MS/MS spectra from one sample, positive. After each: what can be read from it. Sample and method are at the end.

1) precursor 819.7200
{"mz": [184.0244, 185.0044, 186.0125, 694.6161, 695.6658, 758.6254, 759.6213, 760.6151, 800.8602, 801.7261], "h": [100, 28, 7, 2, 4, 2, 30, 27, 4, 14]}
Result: Best ion formula, uncertain: C47H98N2O6P+. The selected precursor is its M+2 isotope peak. RT = 1464 s

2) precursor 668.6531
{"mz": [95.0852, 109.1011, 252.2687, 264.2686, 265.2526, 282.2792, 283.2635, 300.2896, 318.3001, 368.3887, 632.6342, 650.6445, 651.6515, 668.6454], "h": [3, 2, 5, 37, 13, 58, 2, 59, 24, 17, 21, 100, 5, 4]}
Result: Probably Cer 42:0;O3, C42H85NO4, as [M+H]+. RT = 1480 s.
Fragment ions: 252.2687 C17H34N+; 264.2686 C18H34N+; 265.2526 C18H33O+; 282.2792 C18H36NO+; 300.2896 C18H38NO2+; 318.3001 C18H40NO3+; 368.3887 C24H50NO+; 632.6342 C42H82NO2+ (2 H2O lost); 650.6445 C42H84NO3+ (H2O lost)

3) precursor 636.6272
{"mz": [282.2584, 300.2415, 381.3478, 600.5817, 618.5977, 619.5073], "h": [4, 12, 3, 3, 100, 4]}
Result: Best ion formula, uncertain: C41H82NO3+. RT = 1483 s

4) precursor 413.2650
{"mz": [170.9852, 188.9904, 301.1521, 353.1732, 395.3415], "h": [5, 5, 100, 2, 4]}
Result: Best ion formula, uncertain: C24H38NaO4+. This ion alone may not settle the call. RT = 1502 s

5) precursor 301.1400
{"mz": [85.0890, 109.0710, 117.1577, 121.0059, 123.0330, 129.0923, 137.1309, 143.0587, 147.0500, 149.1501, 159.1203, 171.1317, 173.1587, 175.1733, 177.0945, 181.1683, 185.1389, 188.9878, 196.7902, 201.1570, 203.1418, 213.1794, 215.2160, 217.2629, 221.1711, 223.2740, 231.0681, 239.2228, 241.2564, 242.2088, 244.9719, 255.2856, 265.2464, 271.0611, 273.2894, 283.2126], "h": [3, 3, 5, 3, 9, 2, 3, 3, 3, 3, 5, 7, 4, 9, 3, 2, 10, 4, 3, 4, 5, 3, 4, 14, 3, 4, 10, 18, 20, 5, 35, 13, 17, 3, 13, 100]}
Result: Best ion formula, uncertain: C16H22NaO4+. RT = 1503 s

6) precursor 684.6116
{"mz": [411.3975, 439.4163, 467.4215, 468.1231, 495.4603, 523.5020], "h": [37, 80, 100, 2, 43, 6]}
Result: Composition C41H82NO6+; not identified further. A better scan would help confirm this. RT = 1504 s

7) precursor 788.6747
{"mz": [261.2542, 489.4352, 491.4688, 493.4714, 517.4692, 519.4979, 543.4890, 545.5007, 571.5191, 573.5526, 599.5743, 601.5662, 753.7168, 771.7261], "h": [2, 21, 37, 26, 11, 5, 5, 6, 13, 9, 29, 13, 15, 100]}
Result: Best ion formula, uncertain: C49H90NO6+. RT = 1526 s

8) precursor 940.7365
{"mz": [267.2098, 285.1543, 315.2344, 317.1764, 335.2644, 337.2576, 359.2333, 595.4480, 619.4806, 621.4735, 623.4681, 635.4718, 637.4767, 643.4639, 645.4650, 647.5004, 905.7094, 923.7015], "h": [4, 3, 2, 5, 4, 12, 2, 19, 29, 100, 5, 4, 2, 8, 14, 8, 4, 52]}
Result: Best ion formula, uncertain: C61H98NO6+. Class: Glycerolipids. RT = 1533 s.
Fragment ions: 337.2576 C17H37O6+; 619.4806 C37H65NO6+•; 621.4735 C40H63NO4+•; 623.4681 C40H63O5+; 647.5004 C43H67O4+

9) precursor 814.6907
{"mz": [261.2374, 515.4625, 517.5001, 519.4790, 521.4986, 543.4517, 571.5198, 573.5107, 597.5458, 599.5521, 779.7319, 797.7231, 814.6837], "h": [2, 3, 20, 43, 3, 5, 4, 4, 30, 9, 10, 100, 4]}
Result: Composition C51H92NO6+; not identified further. A better scan would help confirm this. Much of the strong signal is not assigned to this ion. RT = 1534 s

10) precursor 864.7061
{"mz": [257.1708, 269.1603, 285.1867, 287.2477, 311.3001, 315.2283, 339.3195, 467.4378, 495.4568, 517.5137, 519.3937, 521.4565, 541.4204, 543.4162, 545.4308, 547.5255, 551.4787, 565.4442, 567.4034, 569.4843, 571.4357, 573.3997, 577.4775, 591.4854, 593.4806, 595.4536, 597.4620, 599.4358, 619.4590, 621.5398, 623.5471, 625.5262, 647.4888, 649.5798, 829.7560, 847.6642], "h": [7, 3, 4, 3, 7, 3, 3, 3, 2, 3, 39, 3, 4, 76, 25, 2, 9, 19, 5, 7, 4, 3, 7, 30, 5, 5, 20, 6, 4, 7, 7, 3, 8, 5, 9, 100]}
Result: Best ion formula, uncertain: C55H94NO6+. RT = 1543 s

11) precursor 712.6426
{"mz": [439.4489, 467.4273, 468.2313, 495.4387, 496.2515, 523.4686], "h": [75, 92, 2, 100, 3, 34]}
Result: Best ion formula, uncertain: C43H86NO6+. RT = 1545 s.
Fragment ions: 439.4489 C29H59O2+; 495.4387 C31H59O4+

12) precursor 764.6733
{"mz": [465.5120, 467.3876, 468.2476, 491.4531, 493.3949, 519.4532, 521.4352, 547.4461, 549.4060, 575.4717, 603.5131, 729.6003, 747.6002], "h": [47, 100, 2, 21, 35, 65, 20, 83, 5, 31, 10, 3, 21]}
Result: Composition C47H90NO6+; not identified further. A better scan would help confirm this. Much of the strong signal is not assigned to this ion. RT = 1551 s

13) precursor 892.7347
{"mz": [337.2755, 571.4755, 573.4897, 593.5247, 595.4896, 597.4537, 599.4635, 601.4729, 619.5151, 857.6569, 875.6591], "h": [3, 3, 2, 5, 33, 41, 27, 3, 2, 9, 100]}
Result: Composition C57H98NO6+; not identified further. A better scan would help confirm this. RT = 1554 s

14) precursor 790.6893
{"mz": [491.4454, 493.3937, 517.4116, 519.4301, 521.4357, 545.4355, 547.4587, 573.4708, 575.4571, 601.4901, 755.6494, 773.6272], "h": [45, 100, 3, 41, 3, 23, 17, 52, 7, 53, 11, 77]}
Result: Composition C49H92NO6+; not identified further. Much of the strong signal is not assigned to this ion. RT = 1556 s

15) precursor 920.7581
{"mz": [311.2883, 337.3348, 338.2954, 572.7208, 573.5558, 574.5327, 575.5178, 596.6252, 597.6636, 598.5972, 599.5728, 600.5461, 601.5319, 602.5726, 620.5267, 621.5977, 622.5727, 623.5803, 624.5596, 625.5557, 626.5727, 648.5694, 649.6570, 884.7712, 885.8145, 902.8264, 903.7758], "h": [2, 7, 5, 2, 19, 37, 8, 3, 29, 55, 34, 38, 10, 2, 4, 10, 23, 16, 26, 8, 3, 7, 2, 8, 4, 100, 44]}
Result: Best ion formula, uncertain: C59H100NO6+. The selected precursor is its M+2 isotope peak. RT = 1572 s

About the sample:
Species: Homo sapiens
This injection: extract: modified Folch chloroform/methanol; material: plasma; method: LC-MS positive mode, Orbitrap Velos, CSH column
Project: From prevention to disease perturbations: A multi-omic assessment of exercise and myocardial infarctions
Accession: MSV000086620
